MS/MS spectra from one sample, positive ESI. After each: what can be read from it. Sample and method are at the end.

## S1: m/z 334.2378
69.0703	4	C5H9+
74.9746	2
86.0966	53	C5H12N+
95.0855	5	C7H11+
97.0648	3	C6H9O+
98.9842	3
101.0601	2	C5H9O2+
109.0650	3	C7H9O+
123.0443	5	C7H7O2+
149.0235	3	C8H5O3+ (C12H27N lost)
182.2278	2
195.8757	2
228.1976	3
314.9832	2
317.2097	4
334.2377	100	precursor
Interpretation: C20H32NO3+; most likely C20H31NO3 as [M+H]+. No structure assigned. Likely class: Piperidines. Estimated probability 0.90. Observed at 4.7 min.
Structure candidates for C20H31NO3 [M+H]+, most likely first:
  0.22 O=C(CCCCCCCCc1ccc(O)c(O)c1)N1CCCCC1 (in silico)
  0.78 none of these

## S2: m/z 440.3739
57.0704	16	C4H9+
69.0702	15	C5H9+
71.0859	16	C5H11+
81.0701	17	C6H9+
83.0857	7	C6H11+
85.1013	9	C6H13+
90.9767	16
95.0855	19	C7H11+
107.0857	8	C8H11+
109.1014	19	C8H13+
121.1015	7	C9H13+
123.1172	7	C9H15+
135.1171	8	C10H15+
213.1638	7	C16H21+
299.2581	100	C18H35O3+ (C8H15NO lost)
300.2620	14
369.3158	25	C26H41O+ (H9NO3 lost)
387.3261	8	C26H43O2+ (2 H2O + NH3 lost)
Interpretation: Ion formula probably C26H50NO4+. Estimated probability 0.69. Observed at 4.8 min.

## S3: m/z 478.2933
62.0605	47	C2H8NO+
67.0546	25	C5H7+
69.0702	25	C5H9+
81.0701	46	C6H9+
86.0966	41	C5H12N+
88.0395	20	C3H6NO2+
93.0700	20	C7H9+
95.0856	42	C7H11+
104.1071	100	C5H14NO+
109.1014	34	C8H13+
121.1013	19	C9H13+
125.0002	25	C2H6O4P+
155.0105	20	C3H8O5P+
165.0912	62	C10H13O2+
184.0736	32	C5H15NO4P+
308.2586	31	C19H34NO2+ (C4H11O5P lost)
337.2740	87	C21H37O3+ (C2H8NO4P lost)
338.2773	24
Interpretation: Ion formula probably C23H45NO7P+. Estimated probability 0.57. Observed at 5.1 min.
